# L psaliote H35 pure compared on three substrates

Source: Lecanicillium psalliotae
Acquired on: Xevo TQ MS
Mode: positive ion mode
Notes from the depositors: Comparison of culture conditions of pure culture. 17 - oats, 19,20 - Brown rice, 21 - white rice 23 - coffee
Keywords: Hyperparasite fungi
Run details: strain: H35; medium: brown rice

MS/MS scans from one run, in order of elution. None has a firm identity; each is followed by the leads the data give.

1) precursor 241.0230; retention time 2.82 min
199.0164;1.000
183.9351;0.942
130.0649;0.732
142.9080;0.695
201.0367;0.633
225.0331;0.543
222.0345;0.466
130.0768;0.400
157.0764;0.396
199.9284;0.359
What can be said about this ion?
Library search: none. No confident formula.

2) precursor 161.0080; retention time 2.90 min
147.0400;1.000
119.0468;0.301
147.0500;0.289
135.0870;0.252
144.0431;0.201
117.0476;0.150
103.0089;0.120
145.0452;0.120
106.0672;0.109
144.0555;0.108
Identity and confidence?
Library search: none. No confident formula.

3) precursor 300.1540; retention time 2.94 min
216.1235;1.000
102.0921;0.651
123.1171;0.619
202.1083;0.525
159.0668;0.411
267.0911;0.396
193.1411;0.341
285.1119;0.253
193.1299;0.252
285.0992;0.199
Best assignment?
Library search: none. No confident formula. By mass alone: 159.0668 C8H7N4+, 102.0921 C5H12NO+.

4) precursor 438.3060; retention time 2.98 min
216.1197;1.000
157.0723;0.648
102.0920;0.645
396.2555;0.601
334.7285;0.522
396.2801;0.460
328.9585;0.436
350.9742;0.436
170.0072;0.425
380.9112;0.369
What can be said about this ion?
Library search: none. No confident formula. By mass alone: 102.0920 C5H12NO+.

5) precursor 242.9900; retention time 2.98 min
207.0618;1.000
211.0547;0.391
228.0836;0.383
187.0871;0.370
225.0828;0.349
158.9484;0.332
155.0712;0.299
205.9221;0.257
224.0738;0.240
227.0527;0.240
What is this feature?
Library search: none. No confident formula.

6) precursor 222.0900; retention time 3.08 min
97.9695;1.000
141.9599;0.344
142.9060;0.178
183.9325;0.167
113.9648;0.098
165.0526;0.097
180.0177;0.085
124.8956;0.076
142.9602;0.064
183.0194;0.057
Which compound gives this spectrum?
Probably not a sample metabolite as such: iron adduct ion, FeC6H20N3O2+.

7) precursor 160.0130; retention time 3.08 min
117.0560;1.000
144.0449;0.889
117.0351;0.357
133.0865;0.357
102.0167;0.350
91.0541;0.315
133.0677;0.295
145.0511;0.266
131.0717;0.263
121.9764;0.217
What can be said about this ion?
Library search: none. No confident formula.

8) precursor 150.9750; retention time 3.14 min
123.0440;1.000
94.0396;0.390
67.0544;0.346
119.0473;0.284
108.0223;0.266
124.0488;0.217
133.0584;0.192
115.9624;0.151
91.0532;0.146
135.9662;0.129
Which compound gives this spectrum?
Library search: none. No confident formula.

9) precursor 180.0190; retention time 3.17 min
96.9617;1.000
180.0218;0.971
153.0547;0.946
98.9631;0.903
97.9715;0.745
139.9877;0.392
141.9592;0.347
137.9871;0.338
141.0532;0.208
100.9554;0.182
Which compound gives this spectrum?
Reads as inorganic or metal-containing ion.

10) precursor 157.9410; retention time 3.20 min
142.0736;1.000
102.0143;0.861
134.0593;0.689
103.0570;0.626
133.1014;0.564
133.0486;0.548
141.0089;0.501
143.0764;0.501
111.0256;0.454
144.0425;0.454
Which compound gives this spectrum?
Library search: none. No confident formula.

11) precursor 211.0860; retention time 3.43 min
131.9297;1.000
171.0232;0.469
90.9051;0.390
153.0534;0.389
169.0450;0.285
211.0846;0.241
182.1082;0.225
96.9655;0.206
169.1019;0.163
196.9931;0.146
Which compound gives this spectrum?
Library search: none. No confident formula.

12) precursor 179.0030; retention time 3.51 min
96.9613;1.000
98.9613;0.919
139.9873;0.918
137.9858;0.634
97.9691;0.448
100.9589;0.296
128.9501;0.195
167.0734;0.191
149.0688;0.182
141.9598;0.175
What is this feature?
Reads as inorganic or metal-containing ion.

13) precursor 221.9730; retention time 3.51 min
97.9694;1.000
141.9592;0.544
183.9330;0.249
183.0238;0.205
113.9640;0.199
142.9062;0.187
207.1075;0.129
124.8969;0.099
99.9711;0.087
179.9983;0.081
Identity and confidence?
Reads as inorganic or metal-containing ion. A better scan would help confirm this.

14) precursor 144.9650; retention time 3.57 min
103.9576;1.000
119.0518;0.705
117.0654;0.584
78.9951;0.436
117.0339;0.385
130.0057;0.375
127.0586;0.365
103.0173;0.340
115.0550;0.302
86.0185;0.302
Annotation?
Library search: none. No confident formula.

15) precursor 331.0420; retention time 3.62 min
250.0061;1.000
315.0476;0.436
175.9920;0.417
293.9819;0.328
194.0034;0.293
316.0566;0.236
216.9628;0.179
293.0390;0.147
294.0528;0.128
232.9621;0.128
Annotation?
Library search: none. Formula candidates: C15H12ClN4OS+ (49% of fragment height). Top candidate: [M+H]+ of C15H11ClN4OS.

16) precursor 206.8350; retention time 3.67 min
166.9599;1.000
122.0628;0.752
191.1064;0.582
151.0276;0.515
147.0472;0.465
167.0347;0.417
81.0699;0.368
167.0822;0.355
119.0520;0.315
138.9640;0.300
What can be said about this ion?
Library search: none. No confident formula.

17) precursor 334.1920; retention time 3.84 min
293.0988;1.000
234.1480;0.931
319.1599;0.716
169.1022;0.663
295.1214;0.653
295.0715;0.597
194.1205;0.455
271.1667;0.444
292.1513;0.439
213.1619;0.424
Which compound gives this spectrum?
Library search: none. No confident formula. By mass alone: 169.1022 C13H13+.

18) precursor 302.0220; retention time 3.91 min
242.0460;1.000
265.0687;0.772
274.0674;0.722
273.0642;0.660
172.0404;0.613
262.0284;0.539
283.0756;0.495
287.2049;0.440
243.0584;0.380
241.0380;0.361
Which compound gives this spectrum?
Best ion formula, uncertain: C15H9ClNO4+.

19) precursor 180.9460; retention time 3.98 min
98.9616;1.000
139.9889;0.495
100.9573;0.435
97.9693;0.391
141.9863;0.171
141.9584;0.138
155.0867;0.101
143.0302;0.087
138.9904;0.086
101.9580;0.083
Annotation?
Reads as inorganic or metal-containing ion.

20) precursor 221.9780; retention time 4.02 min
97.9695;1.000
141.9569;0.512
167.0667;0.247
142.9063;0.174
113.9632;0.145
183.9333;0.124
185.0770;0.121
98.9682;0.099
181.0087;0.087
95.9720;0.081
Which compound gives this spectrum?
Reads as inorganic or metal-containing ion.

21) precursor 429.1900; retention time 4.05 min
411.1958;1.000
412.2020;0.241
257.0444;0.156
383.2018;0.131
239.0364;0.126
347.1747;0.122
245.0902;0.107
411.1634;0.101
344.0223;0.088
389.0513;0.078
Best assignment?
Best ion formula, uncertain: C22H30NaO7+. A better scan would help confirm this. Much of the strong signal is not assigned to this ion.

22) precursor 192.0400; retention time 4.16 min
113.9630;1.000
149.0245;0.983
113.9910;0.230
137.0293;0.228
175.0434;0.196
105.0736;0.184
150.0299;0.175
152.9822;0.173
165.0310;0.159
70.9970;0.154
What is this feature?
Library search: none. No confident formula.

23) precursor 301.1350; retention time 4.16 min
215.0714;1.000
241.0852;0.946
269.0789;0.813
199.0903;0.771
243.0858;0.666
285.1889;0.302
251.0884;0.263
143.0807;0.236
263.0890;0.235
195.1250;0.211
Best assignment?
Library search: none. No confident formula.

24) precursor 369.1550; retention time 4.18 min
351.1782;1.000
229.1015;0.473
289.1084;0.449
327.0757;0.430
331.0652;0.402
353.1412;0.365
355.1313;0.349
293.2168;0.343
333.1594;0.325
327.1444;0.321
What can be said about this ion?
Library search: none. No confident formula. Precursor loses C2H2O to 327.1444.

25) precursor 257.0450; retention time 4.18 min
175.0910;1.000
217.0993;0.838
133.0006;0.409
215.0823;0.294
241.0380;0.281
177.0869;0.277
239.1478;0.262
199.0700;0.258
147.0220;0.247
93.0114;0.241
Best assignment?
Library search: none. No confident formula. Precursor loses SO3 to 177.0869.

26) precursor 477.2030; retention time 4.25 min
477.2059;1.000 <C27H29N2O6+ precursor>
449.2079;0.450 <C26H29N2O5+ (CO lost)>
397.2850;0.069
431.1945;0.065
459.1993;0.056
450.2238;0.056
421.2128;0.054 <C25H29N2O4+ (C2O2 lost)>
314.1763;0.053 <C19H24NO3+>
269.0979;0.045 <C20H13O+>
450.1938;0.044 <C26H28NO6+ (HCN lost)>
What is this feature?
Best ion formula, uncertain: C27H29N2O6+.

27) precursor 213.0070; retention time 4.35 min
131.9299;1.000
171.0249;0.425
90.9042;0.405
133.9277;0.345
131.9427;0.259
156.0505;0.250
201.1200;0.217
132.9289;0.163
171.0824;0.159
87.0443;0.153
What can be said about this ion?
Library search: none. No confident formula. By mass alone: 87.0443 C4H7O2+.

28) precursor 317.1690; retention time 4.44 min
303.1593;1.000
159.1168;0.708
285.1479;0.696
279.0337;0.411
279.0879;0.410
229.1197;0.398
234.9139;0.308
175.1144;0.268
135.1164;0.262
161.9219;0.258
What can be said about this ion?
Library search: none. No confident formula. By mass alone: 159.1168 C12H15+, 135.1164 C10H15+.

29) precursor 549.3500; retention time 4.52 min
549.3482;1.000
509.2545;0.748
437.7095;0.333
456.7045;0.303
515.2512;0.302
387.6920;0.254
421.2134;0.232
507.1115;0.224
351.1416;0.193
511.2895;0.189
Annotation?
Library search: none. No confident formula.

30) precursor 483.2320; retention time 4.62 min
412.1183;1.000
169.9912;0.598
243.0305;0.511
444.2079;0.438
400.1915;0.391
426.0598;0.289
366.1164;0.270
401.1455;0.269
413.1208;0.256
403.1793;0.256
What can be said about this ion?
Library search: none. No confident formula.

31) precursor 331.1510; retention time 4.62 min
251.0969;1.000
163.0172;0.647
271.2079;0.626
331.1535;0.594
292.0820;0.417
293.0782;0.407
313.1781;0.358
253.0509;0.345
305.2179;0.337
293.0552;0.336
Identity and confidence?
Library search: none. No confident formula.

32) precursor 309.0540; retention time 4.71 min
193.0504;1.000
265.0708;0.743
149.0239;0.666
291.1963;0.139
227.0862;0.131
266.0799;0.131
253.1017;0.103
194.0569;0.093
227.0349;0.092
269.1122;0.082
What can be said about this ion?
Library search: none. Formula candidates: C14H14O6P+ (49% of fragment height).

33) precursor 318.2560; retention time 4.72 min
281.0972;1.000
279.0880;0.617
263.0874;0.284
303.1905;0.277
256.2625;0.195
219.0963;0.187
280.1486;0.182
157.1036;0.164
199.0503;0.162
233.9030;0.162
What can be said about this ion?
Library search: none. No confident formula.

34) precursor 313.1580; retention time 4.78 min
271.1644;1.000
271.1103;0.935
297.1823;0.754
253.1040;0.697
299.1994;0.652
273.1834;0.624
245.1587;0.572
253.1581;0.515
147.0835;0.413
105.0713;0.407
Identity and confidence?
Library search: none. No confident formula. Precursor loses C3H6 to 271.1103.
